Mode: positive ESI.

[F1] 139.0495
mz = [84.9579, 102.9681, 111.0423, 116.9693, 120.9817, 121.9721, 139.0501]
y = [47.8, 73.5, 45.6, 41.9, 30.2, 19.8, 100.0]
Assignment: The ion is C6H7N2O2+. A better scan would help confirm this. Some main peaks are unassigned, so the spectrum may be mixed. Eluted at 0.9 min.

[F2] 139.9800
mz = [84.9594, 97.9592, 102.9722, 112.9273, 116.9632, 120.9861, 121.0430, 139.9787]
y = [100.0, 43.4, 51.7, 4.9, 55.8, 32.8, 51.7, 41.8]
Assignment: Reads as inorganic or metal-containing ion. A better scan would help confirm this. Estimated probability 0.66. Eluted at 0.9 min.

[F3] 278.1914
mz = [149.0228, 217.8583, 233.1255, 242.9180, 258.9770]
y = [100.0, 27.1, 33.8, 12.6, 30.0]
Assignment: Tentative composition C20H24N+. A better scan would help confirm this. Some main peaks are unassigned, so the spectrum may be mixed. Eluted at 1.5 min.

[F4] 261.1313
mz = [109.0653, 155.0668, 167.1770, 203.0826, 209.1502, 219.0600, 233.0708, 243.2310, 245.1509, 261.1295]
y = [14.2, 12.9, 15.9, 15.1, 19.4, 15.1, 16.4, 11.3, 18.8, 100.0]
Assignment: Tentative composition C10H22NaO6+. This ion alone may not settle the call. Eluted at 1.9 min.

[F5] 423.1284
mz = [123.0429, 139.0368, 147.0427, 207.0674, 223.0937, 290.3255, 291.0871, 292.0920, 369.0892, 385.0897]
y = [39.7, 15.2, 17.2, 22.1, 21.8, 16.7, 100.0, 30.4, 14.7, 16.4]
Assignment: Tentatively Oc1ccc(C2Oc3cc(OC4OCC(O)C(O)C4O)cc(O)c3CC2O)cc1O or a related isomer (C20H22O10, [M+H]+). Estimated probability 0.58. Eluted at 2.1 min.
Assigned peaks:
- 123.0429: C7H7O2+
- 147.0427: C9H7O2+
- 291.0871: C15H15O6+
Structure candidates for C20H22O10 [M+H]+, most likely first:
- Oc1ccc(C2Oc3cc(OC4OCC(O)C(O)C4O)cc(O)c3CC2O)cc1O: 0.21
- Oc1cc(O)c2c(c1)OC(c1ccc(O)c(O)c1)C(OC1OCC(O)C(O)C1O)C2: 0.06
- OCC1OC(Oc2cc(O)c3c(c2)OC(c2ccc(O)c(O)c2)C(O)C3)C(O)C1O: 0.05
- other: 0.68

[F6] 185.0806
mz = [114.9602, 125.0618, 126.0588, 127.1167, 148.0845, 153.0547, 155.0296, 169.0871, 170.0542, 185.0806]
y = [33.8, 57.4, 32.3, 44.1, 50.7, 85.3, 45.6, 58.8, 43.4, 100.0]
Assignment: Likely formula C9H12O4 ([M+H]+, ion C9H13O4+). Some main peaks are unassigned, so the spectrum may be mixed. Eluted at 2.3 min.

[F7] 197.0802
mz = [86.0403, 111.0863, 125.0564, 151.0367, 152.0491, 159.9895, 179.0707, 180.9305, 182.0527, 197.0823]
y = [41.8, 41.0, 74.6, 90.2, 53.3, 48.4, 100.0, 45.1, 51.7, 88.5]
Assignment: Tentative composition C10H13O4+. Some main peaks are unassigned, so the spectrum may be mixed. Eluted at 2.4 min.

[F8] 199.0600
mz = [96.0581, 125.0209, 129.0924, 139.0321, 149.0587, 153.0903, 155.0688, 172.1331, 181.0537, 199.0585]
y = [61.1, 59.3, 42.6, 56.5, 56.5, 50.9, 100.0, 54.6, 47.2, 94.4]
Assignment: Likely formula C9H10O5 ([M+H]+, ion C9H11O5+). Some main peaks are unassigned, so the spectrum may be mixed. Eluted at 2.4 min.

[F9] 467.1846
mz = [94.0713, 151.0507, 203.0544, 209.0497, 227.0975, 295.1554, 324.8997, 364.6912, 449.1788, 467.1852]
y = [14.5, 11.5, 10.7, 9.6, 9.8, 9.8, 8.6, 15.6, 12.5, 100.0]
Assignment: Tentative composition C21H32NaO10+. This ion alone may not settle the call. Eluted at 2.6 min.

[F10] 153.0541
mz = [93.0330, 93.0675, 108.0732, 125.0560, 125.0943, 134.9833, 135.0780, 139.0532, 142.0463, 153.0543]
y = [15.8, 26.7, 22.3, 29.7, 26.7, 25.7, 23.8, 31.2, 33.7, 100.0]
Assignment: Tentative composition C8H9O3+. A better scan would help confirm this. Some main peaks are unassigned, so the spectrum may be mixed. Eluted at 2.6 min.

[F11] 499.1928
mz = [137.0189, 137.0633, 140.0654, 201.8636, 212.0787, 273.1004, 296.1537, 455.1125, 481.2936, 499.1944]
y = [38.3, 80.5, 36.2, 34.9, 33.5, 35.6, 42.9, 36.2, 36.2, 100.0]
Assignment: Tentative composition C25H32NaO9+. This ion alone may not settle the call. Some main peaks are unassigned, so the spectrum may be mixed. Eluted at 2.7 min.

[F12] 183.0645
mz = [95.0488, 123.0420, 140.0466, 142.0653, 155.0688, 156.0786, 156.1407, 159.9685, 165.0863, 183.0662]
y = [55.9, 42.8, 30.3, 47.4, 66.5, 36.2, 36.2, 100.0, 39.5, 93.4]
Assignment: Likely formula C9H10O4 ([M+H]+, ion C9H11O4+). Some main peaks are unassigned, so the spectrum may be mixed. Eluted at 2.8 min.

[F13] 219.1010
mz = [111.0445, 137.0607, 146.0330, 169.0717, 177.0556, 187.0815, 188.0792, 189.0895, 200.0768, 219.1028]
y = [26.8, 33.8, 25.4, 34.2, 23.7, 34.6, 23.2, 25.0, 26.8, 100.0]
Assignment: The ion is C13H15O3+. A better scan would help confirm this. Some main peaks are unassigned, so the spectrum may be mixed. Eluted at 2.8 min.

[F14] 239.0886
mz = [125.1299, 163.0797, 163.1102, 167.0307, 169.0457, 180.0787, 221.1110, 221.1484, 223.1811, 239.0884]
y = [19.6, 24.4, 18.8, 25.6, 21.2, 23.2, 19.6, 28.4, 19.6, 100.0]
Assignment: Tentative composition C10H16NaO5+. This ion alone may not settle the call. Eluted at 2.8 min.

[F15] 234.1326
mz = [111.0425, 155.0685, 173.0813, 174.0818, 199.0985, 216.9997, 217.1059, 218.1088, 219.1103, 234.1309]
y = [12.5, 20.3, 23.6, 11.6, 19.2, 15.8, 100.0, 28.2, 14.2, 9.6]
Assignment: Tentative composition C10H20NO5+. Estimated probability 0.81. Eluted at 2.9 min.
Assigned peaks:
- 111.0425: C6H7O2+
- 173.0813: C8H13O4+ (loss of C2H7NO)
- 217.1059: C10H17O5+ (loss of NH3)
- 234.1309: C10H20NO5+ precursor
Structure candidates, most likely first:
- Lactone G (AA-DEG), O=C1CCCCC(=O)OCCOCCO1 as [M+NH4]+: 0.07
- Hopantenic acid, CC(C)(CO)C(O)C(=O)NCCCC(=O)O as [M+H]+: 0.06
- other: 0.87

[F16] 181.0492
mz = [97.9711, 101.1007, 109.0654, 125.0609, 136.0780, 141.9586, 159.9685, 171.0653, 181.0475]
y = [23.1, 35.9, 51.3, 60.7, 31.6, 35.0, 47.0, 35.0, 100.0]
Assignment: Tentative composition C9H9O4+. Eluted at 3.0 min.

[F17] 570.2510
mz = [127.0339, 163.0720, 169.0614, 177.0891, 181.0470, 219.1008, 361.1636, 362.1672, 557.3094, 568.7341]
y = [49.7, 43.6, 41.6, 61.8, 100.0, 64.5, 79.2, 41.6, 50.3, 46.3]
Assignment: Tentative composition C27H40NO12+. A better scan would help confirm this. Eluted at 3.0 min.

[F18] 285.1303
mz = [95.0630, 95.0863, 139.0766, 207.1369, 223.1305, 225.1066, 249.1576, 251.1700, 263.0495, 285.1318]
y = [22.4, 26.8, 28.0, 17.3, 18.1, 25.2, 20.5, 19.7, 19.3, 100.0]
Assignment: The ion is C12H22NaO6+. This ion alone may not settle the call. Eluted at 3.0 min.

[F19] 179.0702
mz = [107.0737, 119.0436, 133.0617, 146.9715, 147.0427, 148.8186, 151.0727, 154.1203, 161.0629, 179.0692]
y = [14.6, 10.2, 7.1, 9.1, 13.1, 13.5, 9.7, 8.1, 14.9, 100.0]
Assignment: Likely formula C10H10O3 ([M+H]+, ion C10H11O3+). Eluted at 3.1 min.

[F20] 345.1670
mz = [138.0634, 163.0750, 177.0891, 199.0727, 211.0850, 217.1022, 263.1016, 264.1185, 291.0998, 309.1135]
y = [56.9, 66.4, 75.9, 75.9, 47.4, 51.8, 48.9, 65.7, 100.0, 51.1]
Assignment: Tentative composition C20H25O5+. A better scan would help confirm this. Some main peaks are unassigned, so the spectrum may be mixed. Eluted at 3.2 min.

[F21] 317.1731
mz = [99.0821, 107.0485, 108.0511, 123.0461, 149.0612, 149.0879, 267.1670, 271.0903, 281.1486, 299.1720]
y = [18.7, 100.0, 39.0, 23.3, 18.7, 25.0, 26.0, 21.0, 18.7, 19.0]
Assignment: Tentative composition C19H25O4+. A better scan would help confirm this. Some main peaks are unassigned, so the spectrum may be mixed. Eluted at 3.3 min.

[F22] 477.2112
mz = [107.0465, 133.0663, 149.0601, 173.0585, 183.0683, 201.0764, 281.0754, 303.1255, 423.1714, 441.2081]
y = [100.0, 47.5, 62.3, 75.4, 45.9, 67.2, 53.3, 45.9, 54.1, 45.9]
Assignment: Tentative composition C25H33O9+. A better scan would help confirm this. Some main peaks are unassigned, so the spectrum may be mixed. Eluted at 3.3 min.

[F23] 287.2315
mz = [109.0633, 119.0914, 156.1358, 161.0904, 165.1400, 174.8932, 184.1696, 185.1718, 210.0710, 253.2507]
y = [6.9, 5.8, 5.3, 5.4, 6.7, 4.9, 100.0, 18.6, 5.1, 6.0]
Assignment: [M+H]+ of C15H30N2O3, probably carboxymethyl-dimethyl-[3-(octanoylamino)propyl]azanium, CCCCCCCC(=O)NCCC[N+](C)(C)CC(=O)[O-]. A better scan would help confirm this. Estimated probability 0.72. Eluted at 3.3 min.
Assigned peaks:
- 109.0633: C7H9O+
- 161.0904: C6H13N2O3+
- 184.1696: C11H22NO+
Structure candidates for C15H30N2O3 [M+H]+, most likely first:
- carboxymethyl-dimethyl-[3-(octanoylamino)propyl]azanium, CCCCCCCC(=O)NCCC[N+](C)(C)CC(=O)[O-]: 0.72
- other: 0.28

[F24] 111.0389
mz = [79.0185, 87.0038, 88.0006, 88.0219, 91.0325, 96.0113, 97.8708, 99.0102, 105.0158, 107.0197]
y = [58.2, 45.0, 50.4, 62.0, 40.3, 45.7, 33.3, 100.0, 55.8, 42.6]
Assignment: Neutral losses: HF to 91.0325. Eluted at 3.4 min.

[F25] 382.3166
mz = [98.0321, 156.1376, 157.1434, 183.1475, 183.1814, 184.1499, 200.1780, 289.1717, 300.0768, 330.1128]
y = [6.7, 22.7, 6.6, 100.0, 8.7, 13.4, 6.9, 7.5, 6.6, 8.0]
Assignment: Tentative composition C20H40N5O2+. This ion alone may not settle the call. Estimated probability 0.70. Eluted at 3.4 min.
Assigned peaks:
- 156.1376: C9H18NO+

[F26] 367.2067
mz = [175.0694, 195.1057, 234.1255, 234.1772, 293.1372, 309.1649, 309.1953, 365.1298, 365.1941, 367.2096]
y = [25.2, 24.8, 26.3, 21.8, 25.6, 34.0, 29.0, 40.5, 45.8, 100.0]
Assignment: Likely formula C16H26N6O4 ([M+H]+, ion C16H27N6O4+). A better scan would help confirm this. Estimated probability 0.70. Eluted at 3.5 min.
Assigned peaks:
- 293.1372: C12H17N6O3+ (loss of C4H10O)
- 309.1649: C13H21N6O3+ (loss of C3H6O)
- 367.2096: C16H27N6O4+ precursor
Structure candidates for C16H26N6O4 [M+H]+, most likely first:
- CC1CN(c2nc(N)c([N+](=O)[O-])c(N3CC(C)OC(C)C3)n2)CC(C)O1: 0.24
- other: 0.76

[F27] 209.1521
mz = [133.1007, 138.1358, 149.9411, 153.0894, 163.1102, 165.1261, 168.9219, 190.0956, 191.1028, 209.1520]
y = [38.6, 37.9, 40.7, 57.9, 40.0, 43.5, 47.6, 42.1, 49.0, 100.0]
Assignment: The ion is C13H21O2+. A better scan would help confirm this. Some main peaks are unassigned, so the spectrum may be mixed. Eluted at 3.6 min.

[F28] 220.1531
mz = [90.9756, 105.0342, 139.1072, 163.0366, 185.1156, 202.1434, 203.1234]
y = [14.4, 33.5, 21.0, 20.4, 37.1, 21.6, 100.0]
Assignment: The ion is C10H22NO4+. Eluted at 3.6 min.

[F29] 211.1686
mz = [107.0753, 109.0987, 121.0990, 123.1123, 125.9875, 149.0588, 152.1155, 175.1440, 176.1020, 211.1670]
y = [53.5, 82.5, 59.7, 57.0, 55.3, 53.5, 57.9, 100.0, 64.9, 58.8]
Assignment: The ion is C13H23O2+. A better scan would help confirm this. Some main peaks are unassigned, so the spectrum may be mixed. Eluted at 3.7 min.

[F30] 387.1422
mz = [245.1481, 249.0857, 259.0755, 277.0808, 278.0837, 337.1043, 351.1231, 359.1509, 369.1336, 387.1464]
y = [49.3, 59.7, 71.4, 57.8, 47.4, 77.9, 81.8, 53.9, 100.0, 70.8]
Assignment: Tentative composition C21H23O7+. A better scan would help confirm this. Some main peaks are unassigned, so the spectrum may be mixed. Eluted at 3.8 min.

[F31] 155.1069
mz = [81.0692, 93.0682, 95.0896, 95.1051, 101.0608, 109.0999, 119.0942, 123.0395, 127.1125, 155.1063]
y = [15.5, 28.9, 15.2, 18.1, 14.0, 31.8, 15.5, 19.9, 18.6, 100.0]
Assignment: Likely formula C9H14O2 ([M+H]+, ion C9H15O2+). Eluted at 3.9 min.

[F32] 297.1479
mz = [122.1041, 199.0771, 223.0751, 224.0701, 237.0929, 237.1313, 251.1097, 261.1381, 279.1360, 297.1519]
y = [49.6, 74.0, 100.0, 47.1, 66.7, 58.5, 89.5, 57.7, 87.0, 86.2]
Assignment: Neutral losses: H2O to 279.1360. Eluted at 4.0 min.

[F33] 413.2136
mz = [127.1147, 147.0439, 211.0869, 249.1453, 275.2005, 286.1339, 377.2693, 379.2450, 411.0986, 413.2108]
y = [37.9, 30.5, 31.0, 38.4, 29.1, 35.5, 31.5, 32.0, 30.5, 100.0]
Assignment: Tentative composition C20H32F2NaO5+. This ion alone may not settle the call. Some main peaks are unassigned, so the spectrum may be mixed. Eluted at 4.0 min.

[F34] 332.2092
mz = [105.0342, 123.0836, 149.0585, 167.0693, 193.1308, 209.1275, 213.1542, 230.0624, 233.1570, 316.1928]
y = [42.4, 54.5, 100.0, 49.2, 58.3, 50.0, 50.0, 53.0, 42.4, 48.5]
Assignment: Unassigned. Eluted at 4.1 min.

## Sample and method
Sample origin: Homo sapiens
Acquired on: maXis
Study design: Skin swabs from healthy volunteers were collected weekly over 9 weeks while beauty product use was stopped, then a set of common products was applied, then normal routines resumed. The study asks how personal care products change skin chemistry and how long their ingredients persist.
Sample metadata: method: C18 positive ESI, maXis Q-TOF; material: skin swab, Arm; clinical group: healthy; time: week 8.5; treatment: personal products resumed
Study: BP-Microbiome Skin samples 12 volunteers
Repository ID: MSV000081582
